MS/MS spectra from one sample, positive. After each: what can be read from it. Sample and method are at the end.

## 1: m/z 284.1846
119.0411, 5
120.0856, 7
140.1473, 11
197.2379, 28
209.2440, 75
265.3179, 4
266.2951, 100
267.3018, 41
Ion formula C15H26NO4+; adduct and structure open. A better scan would help confirm this. Much of the strong signal is not assigned to this ion. Elutes at 443 s.

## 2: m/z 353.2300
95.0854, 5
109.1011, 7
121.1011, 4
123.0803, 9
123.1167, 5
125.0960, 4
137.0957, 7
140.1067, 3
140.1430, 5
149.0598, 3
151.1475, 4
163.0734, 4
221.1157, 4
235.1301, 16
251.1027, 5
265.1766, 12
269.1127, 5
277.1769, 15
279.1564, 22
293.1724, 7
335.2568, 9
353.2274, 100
Low-mass fragments fit 151.1475 C11H19+, 140.1430 C9H18N+, 123.1167 C9H15+, 121.1011 C9H13+, 109.1011 C8H13+, 95.0854 C7H11+. No confident formula. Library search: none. Elutes at 444 s.

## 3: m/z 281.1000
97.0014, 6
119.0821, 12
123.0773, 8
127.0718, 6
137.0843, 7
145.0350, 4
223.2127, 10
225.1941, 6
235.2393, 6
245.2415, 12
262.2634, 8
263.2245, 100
Ion formula C14H17O6+; adduct and structure open. A better scan would help confirm this. Much of the strong signal is not assigned to this ion. Elutes at 446 s.

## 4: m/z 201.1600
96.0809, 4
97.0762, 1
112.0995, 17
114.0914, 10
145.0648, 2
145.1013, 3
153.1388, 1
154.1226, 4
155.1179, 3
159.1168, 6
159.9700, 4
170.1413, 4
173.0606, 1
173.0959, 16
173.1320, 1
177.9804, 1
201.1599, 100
Tentative composition C10H21N2O2+. A better scan would help confirm this. Confidence 0.72. Elutes at 448 s.
Fragment ions: 96.0809 C6H10N+; 97.0762 C5H9N2+; 114.0914 C6H12NO+ loss of C4H9NO; 153.1388 C9H17N2+ loss of CH4O2; 154.1226 C9H16NO+ loss of CH5NO; 155.1179 C8H15N2O+ loss of C2H6O; 201.1599 precursor

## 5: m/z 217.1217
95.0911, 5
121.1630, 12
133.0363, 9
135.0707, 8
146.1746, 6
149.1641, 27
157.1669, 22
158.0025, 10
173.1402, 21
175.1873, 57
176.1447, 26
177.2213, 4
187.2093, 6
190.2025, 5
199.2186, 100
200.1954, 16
Tentative composition C14H17O2+. A better scan would help confirm this. Much of the strong signal is not assigned to this ion. Elutes at 452 s.

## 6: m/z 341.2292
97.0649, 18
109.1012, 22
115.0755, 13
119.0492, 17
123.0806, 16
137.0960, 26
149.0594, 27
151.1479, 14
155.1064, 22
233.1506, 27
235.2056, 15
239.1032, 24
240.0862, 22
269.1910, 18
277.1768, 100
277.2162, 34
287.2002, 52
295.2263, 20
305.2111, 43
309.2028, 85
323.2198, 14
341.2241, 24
Mass differences fit H2O to 323.2198, CH4O to 309.2028. Low-mass fragments fit 151.1479 C11H19+, 109.1012 C8H13+. No confident formula. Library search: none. Elutes at 452 s.

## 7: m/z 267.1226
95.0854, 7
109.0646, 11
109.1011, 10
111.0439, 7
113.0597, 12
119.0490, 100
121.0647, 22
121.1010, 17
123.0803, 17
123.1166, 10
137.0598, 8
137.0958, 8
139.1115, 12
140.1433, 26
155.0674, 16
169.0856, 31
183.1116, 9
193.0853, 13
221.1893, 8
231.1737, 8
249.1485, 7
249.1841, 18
Tentative composition C14H19O5+. Confidence 0.59. Elutes at 456 s.
Fragment ions: 95.0854 C7H11+; 109.0646 C7H9O+; 109.1011 C8H13+; 111.0439 C6H7O2+; 113.0597 C6H9O2+; 119.0490 C8H7O+; 121.0647 C8H9O+; 121.1010 C9H13+; 123.0803 C8H11O+; 123.1166 C9H15+; 137.0598 C8H9O2+; 137.0958 C9H13O+; 139.1115 C9H15O+; 169.0856 C9H13O3+ loss of C5H6O2; 193.0853 C11H13O3+ loss of C3H6O2

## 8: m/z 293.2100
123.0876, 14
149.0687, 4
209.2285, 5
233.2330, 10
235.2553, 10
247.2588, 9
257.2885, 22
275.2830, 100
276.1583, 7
Ion formula C18H29O3+; adduct and structure open. A better scan would help confirm this. Much of the strong signal is not assigned to this ion. Elutes at 457 s.

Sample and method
Organism: Homo sapiens
MS platform: LTQ Orbitrap Velos
Material: primary human airway epithelial cells
Time: 24 h
Treatment: icMERS-CoV infection
Method: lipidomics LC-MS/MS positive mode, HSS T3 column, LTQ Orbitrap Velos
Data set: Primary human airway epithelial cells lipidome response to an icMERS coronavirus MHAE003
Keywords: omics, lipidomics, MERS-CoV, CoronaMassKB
